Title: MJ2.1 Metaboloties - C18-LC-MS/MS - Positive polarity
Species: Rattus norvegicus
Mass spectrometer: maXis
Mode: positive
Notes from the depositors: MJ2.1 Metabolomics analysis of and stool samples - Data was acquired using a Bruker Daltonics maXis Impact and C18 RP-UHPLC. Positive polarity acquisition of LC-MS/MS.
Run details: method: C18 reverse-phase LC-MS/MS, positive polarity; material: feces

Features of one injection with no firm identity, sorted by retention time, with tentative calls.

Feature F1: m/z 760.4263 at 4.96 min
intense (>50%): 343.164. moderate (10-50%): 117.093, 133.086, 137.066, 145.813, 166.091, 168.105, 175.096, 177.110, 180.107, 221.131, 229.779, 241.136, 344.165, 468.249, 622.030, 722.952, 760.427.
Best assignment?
Small ions: 133.086 C6H13O3+. Commonly read as 133.086 (polyethylene glycol unit), though other structures fit. No confident formula. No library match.

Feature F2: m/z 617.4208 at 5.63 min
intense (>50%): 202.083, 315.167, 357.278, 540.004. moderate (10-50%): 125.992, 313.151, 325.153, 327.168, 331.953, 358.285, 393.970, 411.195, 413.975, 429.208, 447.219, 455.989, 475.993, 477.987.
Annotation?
No confident formula. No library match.

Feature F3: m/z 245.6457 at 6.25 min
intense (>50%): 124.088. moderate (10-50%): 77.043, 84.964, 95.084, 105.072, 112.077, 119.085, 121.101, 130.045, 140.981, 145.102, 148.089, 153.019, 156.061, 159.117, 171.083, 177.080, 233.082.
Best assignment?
No confident formula. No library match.

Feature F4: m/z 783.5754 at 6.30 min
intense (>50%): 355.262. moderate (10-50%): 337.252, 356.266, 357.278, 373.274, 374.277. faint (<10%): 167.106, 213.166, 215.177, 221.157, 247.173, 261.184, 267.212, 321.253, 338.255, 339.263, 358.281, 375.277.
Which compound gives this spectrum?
Ion formula probably C48H79O8+. Confidence 0.74.
Annotated peaks: 337.252 C24H33O+; 355.262 C24H35O2+; 357.278 C24H37O2+; 373.274 C24H37O3+

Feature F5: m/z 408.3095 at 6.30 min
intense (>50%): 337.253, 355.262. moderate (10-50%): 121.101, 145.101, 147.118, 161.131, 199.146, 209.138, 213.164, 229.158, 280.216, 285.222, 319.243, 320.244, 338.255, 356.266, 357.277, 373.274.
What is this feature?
Tentatively 7alpha-hydroxy-3-oxo-5beta-cholan-24-oate, CC(CCC(=O)O)C1CCC2C3C(O)CC4CC(=O)CCC4(C)C3CCC12C or a related isomer (C24H38O4, [M+NH4]+). Confidence 0.65.
Annotated peaks: 121.101 C9H13+; 145.101 C11H13+; 213.164 C16H21+ (loss of C8H21NO4); 319.243 C24H31+ (loss of H11NO4); 337.253 C24H33O+ (loss of H9NO3); 355.262 C24H35O2+ (loss of 2 H2O + NH3); 373.274 C24H37O3+ (loss of H2O + NH3)
Candidates for C24H38O4 [M+NH4]+, with the chance of each: 7alpha-hydroxy-3-oxo-5beta-cholan-24-oate, CC(CCC(=O)O)C1CCC2C3C(O)CC4CC(=O)CCC4(C)C3CCC12C, p=0.39; 12alpha-hydroxy-3-oxo-5beta-cholan-24-oate, CC(CCC(=O)O)C1CCC2C3CCC4CC(=O)CCC4(C)C3CC(O)C12C, p=0.24; 3beta-Hydroxy-11-oxo-5beta-cholan-24-oic Acid, CC(CCC(=O)O)C1CCC2C3CCC4CC(O)CCC4(C)C3C(=O)CC12C, p=0.06; CC(CCC(=O)O)C1CCC2C3CC(=O)C4CC(O)CCC4(C)C3CCC12C, p=0.05; none of these, p=0.26
